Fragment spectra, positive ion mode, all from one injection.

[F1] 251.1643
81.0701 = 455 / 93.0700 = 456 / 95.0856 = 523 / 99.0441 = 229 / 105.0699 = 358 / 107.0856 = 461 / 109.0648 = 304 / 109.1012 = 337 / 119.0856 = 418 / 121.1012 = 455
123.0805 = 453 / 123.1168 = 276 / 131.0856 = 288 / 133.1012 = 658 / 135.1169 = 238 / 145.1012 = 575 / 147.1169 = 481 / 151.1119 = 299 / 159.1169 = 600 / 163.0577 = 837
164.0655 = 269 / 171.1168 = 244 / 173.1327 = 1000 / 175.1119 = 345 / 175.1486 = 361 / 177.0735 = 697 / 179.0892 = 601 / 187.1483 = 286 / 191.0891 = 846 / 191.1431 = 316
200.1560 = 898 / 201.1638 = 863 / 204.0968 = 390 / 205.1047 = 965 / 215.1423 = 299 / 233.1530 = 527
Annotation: C15H23O3+; most likely C15H22O3 as [M+H]+. No structure assigned. Retention 599 s.
Fragment ions: 81.0701 C6H9+ | 93.0700 C7H9+ | 95.0856 C7H11+ | 99.0441 C5H7O2+ | 105.0699 C8H9+ | 107.0856 C8H11+ | 109.0648 C7H9O+ | 109.1012 C8H13+ | 119.0856 C9H11+ | 123.1168 C9H15+ | 131.0856 C10H11+ | 135.1169 C10H15+ | 145.1012 C11H13+ | 147.1169 C11H15+ | 151.1119 C10H15O+ | 159.1169 C12H15+ | 171.1168 C13H15+ | 173.1327 C13H17+ | 175.1119 C12H15O+ | 175.1486 C13H19+ | 187.1483 C14H19+ | 191.1431 C13H19O+ | 215.1423 C15H19O+ | 233.1530 C15H21O2+

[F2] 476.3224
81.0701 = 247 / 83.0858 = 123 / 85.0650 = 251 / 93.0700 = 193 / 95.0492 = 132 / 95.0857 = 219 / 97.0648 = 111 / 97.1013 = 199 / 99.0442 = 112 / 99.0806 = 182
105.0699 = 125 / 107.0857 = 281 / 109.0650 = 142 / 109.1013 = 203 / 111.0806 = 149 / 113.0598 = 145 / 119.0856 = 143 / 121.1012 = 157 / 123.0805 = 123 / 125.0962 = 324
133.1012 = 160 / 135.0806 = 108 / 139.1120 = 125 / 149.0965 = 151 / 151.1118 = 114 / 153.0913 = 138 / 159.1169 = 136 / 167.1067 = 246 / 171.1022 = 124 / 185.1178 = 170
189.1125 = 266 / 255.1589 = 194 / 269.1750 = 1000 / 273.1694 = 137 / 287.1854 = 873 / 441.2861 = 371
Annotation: Ion formula probably C24H46NO8+. Retention 600 s.
Fragment ions: 81.0701 C6H9+ | 83.0858 C6H11+ | 85.0650 C5H9O+ | 93.0700 C7H9+ | 95.0492 C6H7O+ | 95.0857 C7H11+ | 97.0648 C6H9O+ | 97.1013 C7H13+ | 99.0442 C5H7O2+ | 99.0806 C6H11O+ | 105.0699 C8H9+ | 107.0857 C8H11+ | 109.0650 C7H9O+ | 109.1013 C8H13+ | 111.0806 C7H11O+ | 113.0598 C6H9O2+ | 119.0856 C9H11+ | 125.0962 C8H13O+ | 135.0806 C9H11O+ | 139.1120 C9H15O+ | 149.0965 C10H13O+ | 151.1118 C10H15O+ | 153.0913 C9H13O2+ | 159.1169 C12H15+ | 167.1067 C10H15O2+ | 171.1022 C9H15O3+ | 185.1178 C10H17O3+ | 189.1125 C9H17O4+ | 255.1589 C14H23O4+ | 269.1750 C15H25O4+ | 273.1694 C14H25O5+ | 287.1854 C15H27O5+ | 441.2861 C24H41O7+

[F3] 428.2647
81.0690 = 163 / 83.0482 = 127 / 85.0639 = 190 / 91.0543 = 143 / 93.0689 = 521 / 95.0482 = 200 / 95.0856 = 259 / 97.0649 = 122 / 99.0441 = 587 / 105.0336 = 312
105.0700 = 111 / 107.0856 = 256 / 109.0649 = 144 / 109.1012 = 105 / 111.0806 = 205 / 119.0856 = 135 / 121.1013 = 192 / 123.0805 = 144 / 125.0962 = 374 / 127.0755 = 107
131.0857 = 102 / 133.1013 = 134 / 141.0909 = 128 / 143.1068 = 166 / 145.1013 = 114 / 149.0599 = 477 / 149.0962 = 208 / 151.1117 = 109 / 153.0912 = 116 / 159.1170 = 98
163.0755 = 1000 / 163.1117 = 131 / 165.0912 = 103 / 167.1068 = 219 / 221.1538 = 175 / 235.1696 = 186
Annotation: Ion formula probably C22H38NO7+. Another ion of the same compound would help confirm this. Retention 600 s.
Fragment ions: 81.0690 C6H9+ | 83.0482 C5H7O+ | 91.0543 C7H7+ | 95.0856 C7H11+ | 97.0649 C6H9O+ | 99.0441 C5H7O2+ | 105.0336 C7H5O+ | 105.0700 C8H9+ | 107.0856 C8H11+ | 109.0649 C7H9O+ | 109.1012 C8H13+ | 111.0806 C7H11O+ | 119.0856 C9H11+ | 125.0962 C8H13O+ | 127.0755 C7H11O2+ | 131.0857 C10H11+ | 141.0909 C8H13O2+ | 143.1068 C8H15O2+ | 145.1013 C11H13+ | 149.0599 C9H9O2+ | 149.0962 C10H13O+ | 151.1117 C10H15O+ | 153.0912 C9H13O2+ | 159.1170 C12H15+ | 163.0755 C10H11O2+ | 163.1117 C11H15O+ | 165.0912 C10H13O2+ | 167.1068 C10H15O2+ | 221.1538 C14H21O2+ | 235.1696 C15H23O2+

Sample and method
Source given for the study: environmental samples
Mass spectrometer: Q Exactive
Study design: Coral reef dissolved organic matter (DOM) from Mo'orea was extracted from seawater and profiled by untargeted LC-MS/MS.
Method: Q Exactive LC-MS/MS, PPL extract
Material: seawater DOM (PPL extract)
Setting: coral reef, Mo'orea
Project: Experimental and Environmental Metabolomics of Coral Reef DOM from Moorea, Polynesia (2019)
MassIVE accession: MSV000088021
